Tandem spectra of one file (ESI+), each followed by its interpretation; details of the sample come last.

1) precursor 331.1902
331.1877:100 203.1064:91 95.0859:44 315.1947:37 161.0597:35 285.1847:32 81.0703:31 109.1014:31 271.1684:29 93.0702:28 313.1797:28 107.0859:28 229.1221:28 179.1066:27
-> Losses from the precursor: H2O to 313.1797, CH2O2 to 285.1847. Fragments with one fitting formula: 109.1014 C8H13+, 107.0859 C8H11+, 95.0859 C7H11+, 93.0702 C7H9+, 81.0703 C6H9+. RT = 522 s

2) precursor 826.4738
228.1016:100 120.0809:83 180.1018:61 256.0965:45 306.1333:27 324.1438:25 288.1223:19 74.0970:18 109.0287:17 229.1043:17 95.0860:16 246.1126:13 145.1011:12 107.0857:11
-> Fragments with one fitting formula: 120.0809 C8H10N+, 109.0287 C6H5O2+, 107.0857 C8H11+, 95.0860 C7H11+, 74.0970 C4H12N+. Possible markers: 120.0809 (phenylalanine immonium). RT = 523 s

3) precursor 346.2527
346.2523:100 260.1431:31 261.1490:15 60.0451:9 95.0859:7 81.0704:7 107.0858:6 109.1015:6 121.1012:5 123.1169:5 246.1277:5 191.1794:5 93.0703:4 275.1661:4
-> Fragments with one fitting formula: 109.1015 C8H13+, 107.0858 C8H11+, 95.0859 C7H11+, 93.0703 C7H9+, 81.0704 C6H9+. RT = 524 s

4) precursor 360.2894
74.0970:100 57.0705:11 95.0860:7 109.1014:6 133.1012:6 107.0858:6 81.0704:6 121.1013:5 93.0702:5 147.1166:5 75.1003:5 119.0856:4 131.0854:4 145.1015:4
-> Ion formula probably C23H38NO2+. (p = 0.80). RT = 526 s.
Fragment ions: m/z 119.0856 C9H11+ | m/z 109.1014 C8H13+ | m/z 107.0858 C8H11+ | m/z 95.0860 C7H11+ | m/z 93.0702 C7H9+ | m/z 81.0704 C6H9+ | m/z 74.0970 C4H12N+ | m/z 57.0705 C4H9+

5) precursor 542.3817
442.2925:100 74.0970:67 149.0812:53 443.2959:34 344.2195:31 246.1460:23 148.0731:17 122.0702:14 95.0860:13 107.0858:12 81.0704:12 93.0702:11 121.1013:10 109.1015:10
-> Candidate ion formulas, none certain: C26H57NO8P+ (79% of fragment height). Fragments with one fitting formula: 149.0812 C6H13O4+, 109.1015 C8H13+, 107.0858 C8H11+, 95.0860 C7H11+, 93.0702 C7H9+, 81.0704 C6H9+, 74.0970 C4H12N+. RT = 527 s

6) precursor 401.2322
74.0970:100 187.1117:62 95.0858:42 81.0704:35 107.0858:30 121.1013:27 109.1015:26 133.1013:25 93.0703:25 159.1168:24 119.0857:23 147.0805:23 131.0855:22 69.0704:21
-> The ion is C24H33O5+. (p = 1.00). RT = 527 s.
Fragment ions: m/z 187.1117 C13H15O+ | m/z 119.0857 C9H11+ | m/z 109.1015 C8H13+ | m/z 107.0858 C8H11+ | m/z 95.0858 C7H11+ | m/z 93.0703 C7H9+ | m/z 81.0704 C6H9+ | m/z 69.0704 C5H9+

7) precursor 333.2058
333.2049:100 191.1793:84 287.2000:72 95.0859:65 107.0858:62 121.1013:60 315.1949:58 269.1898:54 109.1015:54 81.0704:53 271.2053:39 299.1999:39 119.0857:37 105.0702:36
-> C20H29O4+; most likely C20H28O4 as [M+H]+. No structure assigned. (p = 0.87). RT = 527 s.
Fragment ions: m/z 333.2049 precursor | m/z 287.2000 C19H27O2+ (CH2O2 lost) | m/z 271.2053 C19H27O+ (CH2O3 lost) | m/z 269.1898 C19H25O+ (CH2O2 + H2O lost) | m/z 191.1793 C14H23+ | m/z 119.0857 C9H11+ | m/z 109.1015 C8H13+ | m/z 107.0858 C8H11+ | m/z 105.0702 C8H9+ | m/z 95.0859 C7H11+ | m/z 81.0704 C6H9+

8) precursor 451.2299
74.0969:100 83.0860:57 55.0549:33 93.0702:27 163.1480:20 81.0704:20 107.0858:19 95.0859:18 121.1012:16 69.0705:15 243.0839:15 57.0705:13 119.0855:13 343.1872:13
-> Fragments with one fitting formula: 163.1480 C12H19+, 119.0855 C9H11+, 107.0858 C8H11+, 95.0859 C7H11+, 93.0702 C7H9+, 83.0860 C6H11+, 81.0704 C6H9+, 74.0969 C4H12N+, 69.0705 C5H9+. RT = 531 s

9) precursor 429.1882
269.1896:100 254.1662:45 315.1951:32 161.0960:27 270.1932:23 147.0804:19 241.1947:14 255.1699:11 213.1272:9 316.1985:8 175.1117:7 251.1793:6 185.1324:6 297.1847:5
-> Candidate ion formulas, none certain: C22H30NaO7+ (80% of fragment height). Fragments with one fitting formula: 161.0960 C11H13O+. RT = 533 s

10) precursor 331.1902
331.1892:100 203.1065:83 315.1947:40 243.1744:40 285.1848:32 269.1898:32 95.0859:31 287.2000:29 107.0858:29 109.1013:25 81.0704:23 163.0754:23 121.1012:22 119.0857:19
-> C20H27O4+; most likely C20H26O4 as [M+H]+. No structure assigned. (p = 0.84). RT = 533 s.
Chance of each structure for C20H26O4 [M+H]+: 15-Hydroxy-7-oxodehydroabietic acid, CC(C)(O)c1ccc2c(c1)C(=O)CC1C(C)(C(=O)O)CCCC21C 15% | not listed 85%
Fragment ions: m/z 331.1892 precursor | m/z 285.1848 C19H25O2+ (CH2O2 lost) | m/z 269.1898 C19H25O+ (CH2O3 lost) | m/z 243.1744 C17H23O+ (C3H4O3 lost) | m/z 203.1065 C13H15O2+ | m/z 163.0754 C10H11O2+ | m/z 119.0857 C9H11+ | m/z 109.1013 C8H13+ | m/z 107.0858 C8H11+ | m/z 95.0859 C7H11+ | m/z 81.0704 C6H9+

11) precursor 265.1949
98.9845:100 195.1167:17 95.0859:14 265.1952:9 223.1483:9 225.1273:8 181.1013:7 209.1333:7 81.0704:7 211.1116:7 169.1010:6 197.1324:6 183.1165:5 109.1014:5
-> The ion is C20H25+. This scan alone may not settle the call. Some main peaks are unassigned, so the spectrum may be mixed. RT = 534 s

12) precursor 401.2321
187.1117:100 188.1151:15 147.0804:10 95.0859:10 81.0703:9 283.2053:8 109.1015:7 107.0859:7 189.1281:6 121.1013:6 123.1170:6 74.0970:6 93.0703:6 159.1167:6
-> [M+H]+ of C24H32O5; a weak lead is Abiesadine q, CC(C)c1ccc2c(c1)C(=O)CC1C(C)(COC(=O)CCC(=O)O)CCCC21C or something close to it. Class: Prenol lipids. (p = 0.52). RT = 544 s.
Chance of each structure for C24H32O5 [M+H]+: Abiesadine q, CC(C)c1ccc2c(c1)C(=O)CC1C(C)(COC(=O)CCC(=O)O)CCCC21C 40% | COC(=O)CC(=O)OCC1(C)CCCC2(C)c3ccc(C(C)C)cc3C(=O)CC12 (in silico) 4% | not listed 56%
Fragment ions: m/z 283.2053 C20H27O+ | m/z 189.1281 C13H17O+ | m/z 187.1117 C13H15O+ | m/z 109.1015 C8H13+ | m/z 107.0859 C8H11+ | m/z 95.0859 C7H11+ | m/z 93.0703 C7H9+ | m/z 81.0703 C6H9+

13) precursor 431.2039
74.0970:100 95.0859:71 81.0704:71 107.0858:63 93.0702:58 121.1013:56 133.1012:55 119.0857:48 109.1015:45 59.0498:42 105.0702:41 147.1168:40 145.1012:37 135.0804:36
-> Ion formula probably C22H32NaO7+. Another ion of the same compound would help confirm this. (p = 0.76). RT = 545 s.
Fragment ions: m/z 135.0804 C9H11O+ | m/z 119.0857 C9H11+ | m/z 109.1015 C8H13+ | m/z 107.0858 C8H11+ | m/z 105.0702 C8H9+ | m/z 95.0859 C7H11+ | m/z 93.0702 C7H9+ | m/z 81.0704 C6H9+ | m/z 59.0498 C3H7O+

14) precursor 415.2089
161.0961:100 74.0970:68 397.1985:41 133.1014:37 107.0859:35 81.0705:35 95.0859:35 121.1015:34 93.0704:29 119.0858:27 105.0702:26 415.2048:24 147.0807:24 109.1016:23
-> C22H32NaO6+; most likely C22H32O6 as [M+Na]+. No structure assigned. (p = 0.78). RT = 546 s.
Fragment ions: m/z 397.1985 C22H30NaO5+ (H2O lost) | m/z 161.0961 C11H13O+ | m/z 119.0858 C9H11+ | m/z 109.1016 C8H13+ | m/z 107.0859 C8H11+ | m/z 105.0702 C8H9+ | m/z 95.0859 C7H11+ | m/z 93.0704 C7H9+ | m/z 81.0705 C6H9+

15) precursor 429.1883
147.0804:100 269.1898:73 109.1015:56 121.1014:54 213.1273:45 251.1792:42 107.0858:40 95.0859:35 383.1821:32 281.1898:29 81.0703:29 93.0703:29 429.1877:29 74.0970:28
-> C22H30NaO7+; most likely C22H30O7 as [M+Na]+. No structure assigned. (p = 0.79). RT = 546 s.
Fragment ions: m/z 429.1877 precursor | m/z 281.1898 C20H25O+ | m/z 269.1898 C19H25O+ | m/z 251.1792 C19H23+ | m/z 213.1273 C15H17O+ | m/z 109.1015 C8H13+ | m/z 107.0858 C8H11+ | m/z 95.0859 C7H11+ | m/z 93.0703 C7H9+ | m/z 81.0703 C6H9+

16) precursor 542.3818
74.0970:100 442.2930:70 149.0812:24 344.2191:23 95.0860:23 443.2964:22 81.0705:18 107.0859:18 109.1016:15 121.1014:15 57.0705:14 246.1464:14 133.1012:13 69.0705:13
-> Candidate ion formulas, none certain: C26H57NO8P+ (76% of fragment height). Fragments with one fitting formula: 149.0812 C6H13O4+, 109.1016 C8H13+, 107.0859 C8H11+, 95.0860 C7H11+, 74.0970 C4H12N+. RT = 549 s

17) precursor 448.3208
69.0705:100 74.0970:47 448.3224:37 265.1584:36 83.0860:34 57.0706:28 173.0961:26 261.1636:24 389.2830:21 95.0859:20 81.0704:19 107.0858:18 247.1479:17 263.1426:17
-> Fragments with one fitting formula: 107.0858 C8H11+, 95.0859 C7H11+, 83.0860 C6H11+, 81.0704 C6H9+, 74.0970 C4H12N+. RT = 550 s

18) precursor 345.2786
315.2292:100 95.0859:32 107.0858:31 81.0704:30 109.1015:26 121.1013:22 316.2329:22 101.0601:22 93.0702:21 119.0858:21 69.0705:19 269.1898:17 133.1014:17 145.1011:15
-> Ion formula probably C23H37O2+. (p = 0.81). RT = 550 s.
Chance of each structure for C23H36O2 [M+H]+: Cardanolide, CC12CCCCC1CCC1C2CCC2(C)C(C3COC(=O)C3)CCC12 15% | Becocalcidiol, C=C1C(O)CC(=CC=C2CCCC3(C)C2CCC3C(C)CC)CC1O 9% | Dimepregnen, CC(=O)C1C(C)CC2C3CC(C)C4=CC(O)CCC4(C)C3CCC21C 6% | 24-nor-9,10-seco-5,7,10(19)-cholatriene-3,22-diol, C=C1CCC(O)CC1=CC=C1CCCC2(C)C1CCC2C(C)C(C)O 4% | not listed 66%
Fragment ions: m/z 119.0858 C9H11+ | m/z 109.1015 C8H13+ | m/z 107.0858 C8H11+ | m/z 101.0601 C5H9O2+ | m/z 95.0859 C7H11+ | m/z 93.0702 C7H9+ | m/z 81.0704 C6H9+ | m/z 69.0705 C5H9+

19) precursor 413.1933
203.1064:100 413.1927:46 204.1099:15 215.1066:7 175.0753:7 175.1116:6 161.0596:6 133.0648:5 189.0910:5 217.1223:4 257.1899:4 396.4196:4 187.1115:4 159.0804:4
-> C22H30NaO6+; most likely C22H30O6 as [M+Na]+. No structure assigned. (p = 0.76). RT = 552 s.
Fragment ions: m/z 413.1927 precursor | m/z 217.1223 C14H17O2+ | m/z 215.1066 C14H15O2+ | m/z 203.1064 C13H15O2+ | m/z 189.0910 C12H13O2+ | m/z 175.1116 C12H15O+ | m/z 175.0753 C11H11O2+ | m/z 161.0596 C10H9O2+ | m/z 133.0648 C9H9O+

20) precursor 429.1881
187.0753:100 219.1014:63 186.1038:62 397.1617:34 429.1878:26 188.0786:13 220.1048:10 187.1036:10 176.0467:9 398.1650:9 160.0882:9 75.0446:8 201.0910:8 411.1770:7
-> C22H30NaO7+; most likely C22H30O7 as [M+Na]+. No structure assigned. This scan alone may not settle the call. (p = 0.73). RT = 552 s.
Fragment ions: m/z 429.1878 precursor | m/z 397.1617 C21H26NaO6+ (CH4O lost) | m/z 219.1014 C13H15O3+ | m/z 201.0910 C13H13O2+ | m/z 187.0753 C12H11O2+ | m/z 186.1038 C13H14O+• | m/z 75.0446 C3H7O2+

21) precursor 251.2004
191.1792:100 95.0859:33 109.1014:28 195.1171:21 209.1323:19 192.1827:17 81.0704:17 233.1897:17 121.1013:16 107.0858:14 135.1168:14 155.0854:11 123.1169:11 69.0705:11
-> C16H27O2+; most likely C16H26O2 as [M+H]+. No structure assigned. (p = 0.73). RT = 553 s.
Chance of each structure for C16H26O2 [M+H]+: Sclareolide, CC1(C)CCCC2(C)C1CCC1(C)OC(=O)CC12 12% | CC1CCC2C(C)(C)CCCC23OC(=O)CC13C 7% | CC1CCC2C(C)(C)CCCC23CC(=O)OC13C 5% | CC1CC2C(C)(C)CCCC2(C)C2CC(=O)OC12 4% | not listed 72%
Fragment ions: m/z 233.1897 C16H25O+ (H2O lost) | m/z 191.1792 C14H23+ (C2H4O2 lost) | m/z 109.1014 C8H13+ | m/z 107.0858 C8H11+ | m/z 95.0859 C7H11+ | m/z 81.0704 C6H9+ | m/z 69.0705 C5H9+

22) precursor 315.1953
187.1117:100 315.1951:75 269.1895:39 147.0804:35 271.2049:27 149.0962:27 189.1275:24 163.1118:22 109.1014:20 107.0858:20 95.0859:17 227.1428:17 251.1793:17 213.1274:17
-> [M+H]+ of C20H26O3; probably CC(C)c1ccc2c(c1)C(=O)CC1C(C)(C(=O)O)CCCC21C or a near isomer. Class: Prenol lipids. (p = 0.75). RT = 554 s.
Chance of each structure for C20H26O3 [M+H]+: CC(C)c1ccc2c(c1)C(=O)CC1C(C)(C(=O)O)CCCC21C 13% | 12-Oxograndiflorenic acid, C=C1CC23CCC4C(C)(C(=O)O)CCCC4(C)C2=CC(=O)C1C3 4% | CC(C)c1ccc2c(c1)C(=O)CC1C(C)(OC=O)CCCC21C 4% | CC(C)c1ccc2c(c1)C(=O)CC1(C)C(C(=O)O)CCCC21C 3% | not listed 76%
Fragment ions: m/z 315.1951 precursor | m/z 269.1895 C19H25O+ (CH2O2 lost) | m/z 251.1793 C19H23+ (CH2O2 + H2O lost) | m/z 227.1428 C16H19O+ (C4H8O2 lost) | m/z 213.1274 C15H17O+ | m/z 189.1275 C13H17O+ | m/z 187.1117 C13H15O+ | m/z 163.1118 C11H15O+ | m/z 149.0962 C10H13O+ | m/z 109.1014 C8H13+ | m/z 107.0858 C8H11+ | m/z 95.0859 C7H11+

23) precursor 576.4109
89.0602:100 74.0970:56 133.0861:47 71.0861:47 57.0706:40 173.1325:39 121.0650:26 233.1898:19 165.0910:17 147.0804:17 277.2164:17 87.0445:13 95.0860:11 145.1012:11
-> The ion is C30H58NO9+. This scan alone may not settle the call. (p = 0.97). RT = 555 s.
Fragment ions: m/z 277.2164 C18H29O2+ | m/z 233.1898 C16H25O+ | m/z 165.0910 C10H13O2+ | m/z 121.0650 C8H9O+ | m/z 95.0860 C7H11+ | m/z 89.0602 C4H9O2+ | m/z 87.0445 C4H7O2+ | m/z 71.0861 C5H11+ | m/z 57.0706 C4H9+

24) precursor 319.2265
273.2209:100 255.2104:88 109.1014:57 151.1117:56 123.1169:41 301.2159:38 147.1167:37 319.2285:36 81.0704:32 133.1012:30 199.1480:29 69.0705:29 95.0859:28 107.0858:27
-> C20H31O3+; most likely C20H30O3 as [M+H]+. No structure assigned. Class: Prenol lipids. (p = 0.81). RT = 559 s.
Chance of each structure: Isosteviol, CC12CCC3C(CCC4C(C)(C(=O)O)CCCC34C)(CC1=O)C2 as [M+H]+ 12% | Steviol, C=C1CC23CCC4C(C)(C(=O)O)CCCC4(C)C2CCC1(O)C3 as [M+H]+ 9% | C=C1CCC2C(C)(C(=O)O)CCCC2(C)C1CCC(=CCO)CO as [M+H-H2O]+ 7% | CC(C)C1=CC2(O)CCC3C(C)(C)CCCC34C(=O)OC24CC1 as [M+H]+ 5% | not listed 67%
Fragment ions: m/z 319.2285 precursor | m/z 301.2159 C20H29O2+ (H2O lost) | m/z 273.2209 C19H29O+ (CH2O2 lost) | m/z 255.2104 C19H27+ (CH2O2 + H2O lost) | m/z 199.1480 C15H19+ | m/z 151.1117 C10H15O+ | m/z 109.1014 C8H13+ | m/z 107.0858 C8H11+ | m/z 95.0859 C7H11+ | m/z 81.0704 C6H9+ | m/z 69.0705 C5H9+

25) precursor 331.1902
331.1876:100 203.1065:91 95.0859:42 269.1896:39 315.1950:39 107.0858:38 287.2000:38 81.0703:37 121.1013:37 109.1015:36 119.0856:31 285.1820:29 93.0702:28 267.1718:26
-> Losses from the precursor: CO2 to 287.2000. Fragments with one fitting formula: 119.0856 C9H11+, 109.1015 C8H13+, 107.0858 C8H11+, 95.0859 C7H11+, 93.0702 C7H9+, 81.0703 C6H9+. RT = 561 s

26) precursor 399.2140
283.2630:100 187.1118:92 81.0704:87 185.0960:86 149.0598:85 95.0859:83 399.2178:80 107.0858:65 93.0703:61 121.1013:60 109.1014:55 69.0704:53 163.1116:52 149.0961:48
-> Fragments with one fitting formula: 163.1116 C11H15O+, 149.0961 C10H13O+, 109.1014 C8H13+, 107.0858 C8H11+, 95.0859 C7H11+, 93.0703 C7H9+, 81.0704 C6H9+, 69.0704 C5H9+. RT = 563 s

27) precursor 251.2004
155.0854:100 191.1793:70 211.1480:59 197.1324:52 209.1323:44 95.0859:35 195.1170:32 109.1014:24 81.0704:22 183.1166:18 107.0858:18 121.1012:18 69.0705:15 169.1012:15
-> C16H27O2+; most likely C16H26O2 as [M+H]+. No structure assigned. Some main peaks are unassigned, so the spectrum may be mixed. RT = 564 s

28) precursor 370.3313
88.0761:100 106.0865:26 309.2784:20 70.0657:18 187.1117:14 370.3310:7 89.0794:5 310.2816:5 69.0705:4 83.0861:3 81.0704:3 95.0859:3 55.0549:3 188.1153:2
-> Probably FA 18:1 amide of diethanolamine, C22H43NO3, as [M+H]+. (p = 0.74). RT = 564 s.
Fragment ions: m/z 370.3310 precursor | m/z 309.2784 C20H37O2+ (C2H7NO lost) | m/z 106.0865 C4H12NO2+ | m/z 88.0761 C4H10NO+ | m/z 70.0657 C4H8N+ | m/z 69.0705 C5H9+

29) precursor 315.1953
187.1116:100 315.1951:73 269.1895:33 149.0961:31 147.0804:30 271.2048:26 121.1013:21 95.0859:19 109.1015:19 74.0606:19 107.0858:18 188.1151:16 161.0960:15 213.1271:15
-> [M+H]+ of C20H26O3; a weak lead is CC(C)c1ccc2c(c1)C(=O)CC1C(C)(C(=O)O)CCCC21C or something close to it. Class: Prenol lipids. (p = 0.56). RT = 565 s.
Chance of each structure for C20H26O3 [M+H]+: CC(C)c1ccc2c(c1)C(=O)CC1C(C)(C(=O)O)CCCC21C 15% | CC(C)c1ccc2c(c1)C(=O)CC1C(C)(OC=O)CCCC21C 8% | 12-Oxograndiflorenic acid, C=C1CC23CCC4C(C)(C(=O)O)CCCC4(C)C2=CC(=O)C1C3 6% | CC(C)c1ccc2c(c1)CC(=O)C1C(C)(C(=O)O)CCCC21C 5% | CC(C)c1ccc2c(c1)C(=O)CC1(C)C(C(=O)O)CCCC21C 4% | not listed 62%
Fragment ions: m/z 315.1951 precursor | m/z 269.1895 C19H25O+ (CH2O2 lost) | m/z 213.1271 C15H17O+ | m/z 187.1116 C13H15O+ | m/z 161.0960 C11H13O+ | m/z 149.0961 C10H13O+ | m/z 109.1015 C8H13+ | m/z 107.0858 C8H11+ | m/z 95.0859 C7H11+

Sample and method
Source given for the study: environmental samples
Acquired on: Q Exactive HF
Preparation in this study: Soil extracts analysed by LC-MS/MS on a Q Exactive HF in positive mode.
Run details: setting: forest; method: positive mode LC-MS/MS, Q Exactive HF; material: forest soil
Title: Tuebingen Forest Soil Meta-Metabolome
